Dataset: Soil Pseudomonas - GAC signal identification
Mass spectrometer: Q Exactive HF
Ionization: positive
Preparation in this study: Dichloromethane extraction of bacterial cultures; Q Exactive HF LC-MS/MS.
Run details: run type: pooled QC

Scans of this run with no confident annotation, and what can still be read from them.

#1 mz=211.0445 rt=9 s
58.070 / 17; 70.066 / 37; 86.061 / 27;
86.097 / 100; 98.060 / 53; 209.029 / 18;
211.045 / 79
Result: No formula scored well. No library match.

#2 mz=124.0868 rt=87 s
56.050 / 6 (C3H6N+ (C3H4N2 lost)); 81.045 / 5 (C4H5N2+ (C2H5N lost)); 83.061 / 9 (C4H7N2+ (C2H3N lost));
97.076 / 7 (C5H9N2+ (HCN lost)); 107.060 / 12 (C6H7N2+ (NH3 lost)); 118.963 / 17;
124.087 / 100 (C6H10N3+ precursor)
Result: The ion is C6H10N3+.

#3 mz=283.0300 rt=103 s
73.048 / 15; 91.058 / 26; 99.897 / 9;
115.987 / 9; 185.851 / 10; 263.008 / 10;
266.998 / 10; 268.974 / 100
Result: Likely inorganic or metal-containing ion.
